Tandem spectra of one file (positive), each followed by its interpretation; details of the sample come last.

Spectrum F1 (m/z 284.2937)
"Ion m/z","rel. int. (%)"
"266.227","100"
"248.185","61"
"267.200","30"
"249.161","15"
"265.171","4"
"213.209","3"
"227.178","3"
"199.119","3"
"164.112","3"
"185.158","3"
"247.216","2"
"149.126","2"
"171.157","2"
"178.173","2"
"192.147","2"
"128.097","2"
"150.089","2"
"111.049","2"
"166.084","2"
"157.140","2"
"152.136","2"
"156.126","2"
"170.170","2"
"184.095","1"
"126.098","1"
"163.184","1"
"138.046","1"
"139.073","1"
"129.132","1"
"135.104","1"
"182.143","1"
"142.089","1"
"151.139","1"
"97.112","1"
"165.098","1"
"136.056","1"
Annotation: Best ion formula, uncertain: C18H38NO+. A better scan would help confirm this. Much of the strong signal is not assigned to this ion. Retention 40.1 min.

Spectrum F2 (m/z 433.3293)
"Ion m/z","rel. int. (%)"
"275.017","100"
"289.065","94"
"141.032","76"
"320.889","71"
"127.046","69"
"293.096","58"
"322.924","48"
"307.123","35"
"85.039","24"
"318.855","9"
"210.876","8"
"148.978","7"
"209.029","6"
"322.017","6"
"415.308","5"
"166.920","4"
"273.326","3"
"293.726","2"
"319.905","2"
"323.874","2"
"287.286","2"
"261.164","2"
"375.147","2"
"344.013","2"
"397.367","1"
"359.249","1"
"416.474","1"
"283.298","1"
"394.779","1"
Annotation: Best ion formula, uncertain: C27H45O4+. This ion alone may not settle the call. Much of the strong signal is not assigned to this ion. Retention 39.9 min.

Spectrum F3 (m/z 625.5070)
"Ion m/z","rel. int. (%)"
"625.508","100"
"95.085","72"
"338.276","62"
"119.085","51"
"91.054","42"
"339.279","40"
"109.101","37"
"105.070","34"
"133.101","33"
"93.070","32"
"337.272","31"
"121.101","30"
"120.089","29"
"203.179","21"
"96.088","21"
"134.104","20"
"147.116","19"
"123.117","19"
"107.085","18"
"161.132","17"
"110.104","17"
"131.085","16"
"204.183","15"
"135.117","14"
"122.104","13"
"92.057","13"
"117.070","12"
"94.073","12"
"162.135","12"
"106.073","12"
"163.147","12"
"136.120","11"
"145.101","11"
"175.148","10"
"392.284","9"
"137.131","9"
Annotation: Fragments with one fitting formula: 161.132 C12H17+, 147.116 C11H15+, 145.101 C11H13+, 137.131 C10H17+, 135.117 C10H15+, 133.101 C10H13+, 131.085 C10H11+, 123.117 C9H15+, 121.101 C9H13+, 119.085 C9H11+, 117.070 C9H9+, 109.101 C8H13+, 107.085 C8H11+, 105.070 C8H9+, 95.085 C7H11+, 93.070 C7H9+, 91.054 C7H7+. Formula: undetermined. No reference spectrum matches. Retention 39.7 min.

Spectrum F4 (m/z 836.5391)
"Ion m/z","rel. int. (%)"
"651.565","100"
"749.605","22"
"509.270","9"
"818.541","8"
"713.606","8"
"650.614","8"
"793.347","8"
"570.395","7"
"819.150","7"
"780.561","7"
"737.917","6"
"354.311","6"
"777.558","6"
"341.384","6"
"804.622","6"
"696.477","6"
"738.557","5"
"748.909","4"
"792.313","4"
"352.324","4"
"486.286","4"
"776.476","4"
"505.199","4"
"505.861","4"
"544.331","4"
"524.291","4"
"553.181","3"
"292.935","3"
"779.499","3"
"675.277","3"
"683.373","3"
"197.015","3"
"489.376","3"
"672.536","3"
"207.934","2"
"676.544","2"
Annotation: Composition C46H79NO10P+; not identified further. A better scan would help confirm this. Retention 39.7 min.

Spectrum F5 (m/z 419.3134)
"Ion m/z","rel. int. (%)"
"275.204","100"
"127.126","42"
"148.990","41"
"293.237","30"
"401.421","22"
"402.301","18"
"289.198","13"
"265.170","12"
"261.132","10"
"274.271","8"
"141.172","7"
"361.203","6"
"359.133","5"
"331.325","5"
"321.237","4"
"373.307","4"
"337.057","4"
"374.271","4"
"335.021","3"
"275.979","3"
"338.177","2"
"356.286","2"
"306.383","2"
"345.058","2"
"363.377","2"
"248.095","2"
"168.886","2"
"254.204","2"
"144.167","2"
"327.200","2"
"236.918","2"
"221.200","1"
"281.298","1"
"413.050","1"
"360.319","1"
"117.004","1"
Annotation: Best ion formula, uncertain: C26H43O4+. Much of the strong signal is not assigned to this ion. Retention 40.2 min.

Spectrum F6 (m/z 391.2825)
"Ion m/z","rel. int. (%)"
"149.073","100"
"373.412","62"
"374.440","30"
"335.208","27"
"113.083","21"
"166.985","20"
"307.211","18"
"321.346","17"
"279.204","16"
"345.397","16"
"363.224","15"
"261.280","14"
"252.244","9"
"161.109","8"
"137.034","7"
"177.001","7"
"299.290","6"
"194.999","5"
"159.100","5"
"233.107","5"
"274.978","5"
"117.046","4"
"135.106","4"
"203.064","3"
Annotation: Best ion formula, uncertain: C24H39O4+. A better scan would help confirm this. Much of the strong signal is not assigned to this ion. Retention 39.6 min.

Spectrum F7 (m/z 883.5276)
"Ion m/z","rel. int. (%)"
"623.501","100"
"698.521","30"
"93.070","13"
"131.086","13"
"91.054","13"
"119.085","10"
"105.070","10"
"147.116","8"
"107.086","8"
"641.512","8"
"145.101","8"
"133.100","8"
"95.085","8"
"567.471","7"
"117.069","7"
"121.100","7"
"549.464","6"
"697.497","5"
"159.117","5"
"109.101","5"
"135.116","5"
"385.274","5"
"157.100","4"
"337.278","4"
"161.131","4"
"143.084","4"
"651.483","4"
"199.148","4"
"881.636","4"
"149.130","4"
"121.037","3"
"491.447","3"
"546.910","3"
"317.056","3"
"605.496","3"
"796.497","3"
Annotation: C47H80O13P+; most likely C47H79O13P as [M+H]+. No structure assigned. Likely class: Glycerophospholipids. Confidence 0.74. Retention 39.6 min.
Assigned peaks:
  698.521 C40H75O7P+•
  567.471 C31H68O6P+
  385.274 C25H37O3+
  159.117 C12H15+
  157.100 C12H13+
  147.116 C11H15+
  145.101 C11H13+
  135.116 C10H15+
  133.100 C10H13+
  131.086 C10H11+
  121.100 C9H13+
  119.085 C9H11+
  117.069 C9H9+
  109.101 C8H13+
  107.086 C8H11+
  105.070 C8H9+
  95.085 C7H11+
  93.070 C7H9+
  91.054 C7H7+

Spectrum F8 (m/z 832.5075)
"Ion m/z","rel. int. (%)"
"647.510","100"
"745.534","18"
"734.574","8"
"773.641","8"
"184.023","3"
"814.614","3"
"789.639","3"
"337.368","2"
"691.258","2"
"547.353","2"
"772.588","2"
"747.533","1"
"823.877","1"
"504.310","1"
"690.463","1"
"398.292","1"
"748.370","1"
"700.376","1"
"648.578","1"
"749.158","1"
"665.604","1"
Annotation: Best ion formula, uncertain: C46H75NO10P+. Retention 40.0 min.

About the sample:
Sample origin: Mus musculus
MS platform: LTQ Orbitrap Velos
Method: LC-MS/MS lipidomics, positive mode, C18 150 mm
Strain: C57BL/6J
Extract: MPLEx chloroform/methanol, lipid phase
Treatment: wild-type West Nile virus
Time: 6 days
Material: brain cortex
Title: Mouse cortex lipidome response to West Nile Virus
